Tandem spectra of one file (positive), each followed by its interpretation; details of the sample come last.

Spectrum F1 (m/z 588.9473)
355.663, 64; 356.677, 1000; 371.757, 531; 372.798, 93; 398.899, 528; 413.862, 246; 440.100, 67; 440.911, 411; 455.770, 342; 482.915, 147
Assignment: Reads as inorganic or metal-containing ion. Confidence 0.65. Elutes at 53.6 min.

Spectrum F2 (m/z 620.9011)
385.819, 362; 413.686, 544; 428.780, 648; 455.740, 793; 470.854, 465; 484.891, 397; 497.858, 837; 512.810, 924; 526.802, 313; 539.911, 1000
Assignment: Reads as inorganic or metal-containing ion. Confidence 0.65. Elutes at 53.6 min.

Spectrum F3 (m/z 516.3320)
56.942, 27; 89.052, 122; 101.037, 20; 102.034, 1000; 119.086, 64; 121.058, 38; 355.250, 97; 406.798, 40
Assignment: Ranked ion formulas (unconfirmed): C30H46NO6+ (41% of fragment height). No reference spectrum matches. Elutes at 53.6 min.

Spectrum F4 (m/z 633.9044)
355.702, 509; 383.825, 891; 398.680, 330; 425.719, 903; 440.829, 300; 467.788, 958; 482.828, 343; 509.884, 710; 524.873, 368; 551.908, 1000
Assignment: Reads as inorganic or metal-containing ion. Confidence 0.65. Elutes at 53.6 min.

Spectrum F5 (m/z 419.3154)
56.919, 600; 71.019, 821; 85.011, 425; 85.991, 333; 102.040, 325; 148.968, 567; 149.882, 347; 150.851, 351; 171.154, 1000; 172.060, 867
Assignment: Best ion formula, uncertain: C26H43O4+. Some main peaks are unassigned, so the spectrum may be mixed. Elutes at 53.6 min.

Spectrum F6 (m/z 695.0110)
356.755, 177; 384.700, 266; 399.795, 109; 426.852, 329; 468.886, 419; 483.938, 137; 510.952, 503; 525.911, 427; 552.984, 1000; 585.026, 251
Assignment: Reads as inorganic or metal-containing ion. Confidence 0.65. Elutes at 53.6 min.

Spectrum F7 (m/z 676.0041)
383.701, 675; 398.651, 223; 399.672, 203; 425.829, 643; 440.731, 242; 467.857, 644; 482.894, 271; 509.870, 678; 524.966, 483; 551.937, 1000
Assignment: Reads as inorganic or metal-containing ion. Confidence 0.65. Elutes at 53.6 min.

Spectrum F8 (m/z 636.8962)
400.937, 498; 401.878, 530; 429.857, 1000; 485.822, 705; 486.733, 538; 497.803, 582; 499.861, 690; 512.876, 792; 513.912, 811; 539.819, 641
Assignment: Reads as inorganic or metal-containing ion. Confidence 0.65. Elutes at 53.6 min.

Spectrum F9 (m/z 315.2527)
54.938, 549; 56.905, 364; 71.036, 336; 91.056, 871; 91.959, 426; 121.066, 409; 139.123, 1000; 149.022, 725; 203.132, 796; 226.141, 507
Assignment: Best ion formula, uncertain: C18H35O4+. A better scan would help confirm this. Some main peaks are unassigned, so the spectrum may be mixed. Elutes at 53.7 min.

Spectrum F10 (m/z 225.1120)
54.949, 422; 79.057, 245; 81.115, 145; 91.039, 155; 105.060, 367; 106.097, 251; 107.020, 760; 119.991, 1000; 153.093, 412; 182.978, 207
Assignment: The ion is C12H17O4+. A better scan would help confirm this. Some main peaks are unassigned, so the spectrum may be mixed. Elutes at 53.7 min.

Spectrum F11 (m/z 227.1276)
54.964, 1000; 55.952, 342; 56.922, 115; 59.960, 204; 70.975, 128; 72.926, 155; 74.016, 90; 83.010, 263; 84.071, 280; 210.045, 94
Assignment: The ion is C12H19O4+. A better scan would help confirm this. Some main peaks are unassigned, so the spectrum may be mixed. Elutes at 53.7 min.

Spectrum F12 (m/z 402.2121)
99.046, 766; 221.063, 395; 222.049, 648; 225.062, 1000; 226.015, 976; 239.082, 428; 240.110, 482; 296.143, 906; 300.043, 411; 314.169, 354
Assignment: Best ion formula, uncertain: C19H32NO8+. Some main peaks are unassigned, so the spectrum may be mixed. Elutes at 53.7 min.

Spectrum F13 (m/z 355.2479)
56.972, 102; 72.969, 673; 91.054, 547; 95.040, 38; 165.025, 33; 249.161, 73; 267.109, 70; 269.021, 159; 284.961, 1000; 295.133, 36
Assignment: Reads as siloxane background ion. A better scan would help confirm this. Confidence 0.93. Elutes at 53.7 min.

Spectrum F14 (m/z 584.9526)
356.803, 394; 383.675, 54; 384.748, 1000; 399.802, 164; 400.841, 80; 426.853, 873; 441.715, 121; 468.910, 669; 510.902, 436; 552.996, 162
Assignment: Reads as inorganic or metal-containing ion. Confidence 0.65. Elutes at 53.7 min.

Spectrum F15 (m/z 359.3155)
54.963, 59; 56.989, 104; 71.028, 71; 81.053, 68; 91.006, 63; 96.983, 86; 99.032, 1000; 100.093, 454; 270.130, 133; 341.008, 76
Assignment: The ion is C21H43O4+. A better scan would help confirm this. Some main peaks are unassigned, so the spectrum may be mixed. Elutes at 53.7 min.

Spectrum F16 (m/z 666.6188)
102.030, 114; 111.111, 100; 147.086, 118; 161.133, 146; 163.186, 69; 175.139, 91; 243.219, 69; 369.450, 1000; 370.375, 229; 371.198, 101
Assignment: Best ion formula, uncertain: C45H80NO2+. A better scan would help confirm this. Some main peaks are unassigned, so the spectrum may be mixed. Elutes at 53.7 min.

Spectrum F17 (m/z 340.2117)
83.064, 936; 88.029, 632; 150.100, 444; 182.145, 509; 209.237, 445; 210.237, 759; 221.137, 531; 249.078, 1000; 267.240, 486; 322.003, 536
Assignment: Best ion formula, uncertain: C18H30NO5+. Elutes at 53.7 min.

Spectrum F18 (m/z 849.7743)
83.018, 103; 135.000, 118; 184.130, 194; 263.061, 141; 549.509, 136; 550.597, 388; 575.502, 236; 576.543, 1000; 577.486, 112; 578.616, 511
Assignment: Best ion formula, uncertain: C53H102NO6+. What was isolated is the M+1 isotope of that ion. Elutes at 53.7 min.

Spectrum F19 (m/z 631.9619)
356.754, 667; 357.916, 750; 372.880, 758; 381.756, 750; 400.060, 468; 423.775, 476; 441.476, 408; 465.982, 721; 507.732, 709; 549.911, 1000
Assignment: Reads as inorganic or metal-containing ion. Confidence 0.65. Elutes at 53.7 min.

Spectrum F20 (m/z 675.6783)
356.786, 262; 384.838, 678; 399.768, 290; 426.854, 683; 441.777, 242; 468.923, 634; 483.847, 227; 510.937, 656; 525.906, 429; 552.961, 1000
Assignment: Reads as inorganic or metal-containing ion. Confidence 0.65. Elutes at 53.7 min.

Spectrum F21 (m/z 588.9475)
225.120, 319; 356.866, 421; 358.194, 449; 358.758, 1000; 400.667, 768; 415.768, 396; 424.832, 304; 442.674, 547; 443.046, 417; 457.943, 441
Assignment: Reads as inorganic or metal-containing ion. Confidence 0.65. Elutes at 53.7 min.

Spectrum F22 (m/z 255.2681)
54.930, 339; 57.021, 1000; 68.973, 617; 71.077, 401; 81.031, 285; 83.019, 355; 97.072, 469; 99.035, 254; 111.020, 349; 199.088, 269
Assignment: No formula scored well. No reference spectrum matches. Elutes at 53.7 min.

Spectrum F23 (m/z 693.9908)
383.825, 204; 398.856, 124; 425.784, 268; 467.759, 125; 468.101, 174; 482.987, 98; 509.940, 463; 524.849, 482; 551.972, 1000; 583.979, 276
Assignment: Reads as inorganic or metal-containing ion. Confidence 0.65. Elutes at 53.7 min.

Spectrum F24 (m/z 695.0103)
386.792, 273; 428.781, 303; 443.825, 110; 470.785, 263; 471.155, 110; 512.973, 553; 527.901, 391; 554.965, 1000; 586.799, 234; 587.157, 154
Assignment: Reads as inorganic or metal-containing ion. Confidence 0.65. Elutes at 53.7 min.

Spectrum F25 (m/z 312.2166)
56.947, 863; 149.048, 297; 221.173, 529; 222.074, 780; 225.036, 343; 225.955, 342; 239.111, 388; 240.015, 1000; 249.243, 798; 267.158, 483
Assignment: Best ion formula, uncertain: C17H30NO4+. Some main peaks are unassigned, so the spectrum may be mixed. Elutes at 53.7 min.

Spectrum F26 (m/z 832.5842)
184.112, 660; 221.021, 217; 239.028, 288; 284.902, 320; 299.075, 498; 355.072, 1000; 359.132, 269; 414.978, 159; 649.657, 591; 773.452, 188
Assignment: A weak lead: PC 40:7, C48H82NO8P, [M+H]+. Elutes at 53.7 min.

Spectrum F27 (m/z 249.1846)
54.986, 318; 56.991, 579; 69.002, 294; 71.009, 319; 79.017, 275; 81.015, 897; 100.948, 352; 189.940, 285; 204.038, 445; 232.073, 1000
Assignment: No formula scored well. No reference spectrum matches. Elutes at 53.7 min.

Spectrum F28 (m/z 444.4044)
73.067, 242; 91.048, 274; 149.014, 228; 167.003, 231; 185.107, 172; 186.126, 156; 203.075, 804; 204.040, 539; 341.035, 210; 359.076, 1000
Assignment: The ion is C26H54NO4+. A better scan would help confirm this. Some main peaks are unassigned, so the spectrum may be mixed. Elutes at 53.7 min.

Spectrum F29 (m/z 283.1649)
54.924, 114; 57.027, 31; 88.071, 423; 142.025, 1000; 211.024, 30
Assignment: Best ion formula, uncertain: C14H23N2O4+. A better scan would help confirm this. Confidence 0.73. Elutes at 53.7 min.
Assigned peaks: 142.025: C6H6O4+•
Candidates for C7H11NO2 [2M+H]+, with the chance of each: 1-morpholin-4-ylprop-2-en-1-one, C=CC(=O)N1CCOCC1: 0.24; none of these: 0.76

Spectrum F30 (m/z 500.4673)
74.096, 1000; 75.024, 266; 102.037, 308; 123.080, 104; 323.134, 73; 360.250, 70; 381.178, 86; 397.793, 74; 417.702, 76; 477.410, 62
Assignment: Best ion formula, uncertain: C30H62NO4+. Confidence 0.74. Elutes at 53.7 min.
Assigned peaks: 123.080: C8H11O+

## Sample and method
Organism: Homo sapiens
Mass spectrometer: Orbitrap Eclipse
Material: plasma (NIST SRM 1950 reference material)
Method: MS/MS in quadrupole linear ion trap
Title: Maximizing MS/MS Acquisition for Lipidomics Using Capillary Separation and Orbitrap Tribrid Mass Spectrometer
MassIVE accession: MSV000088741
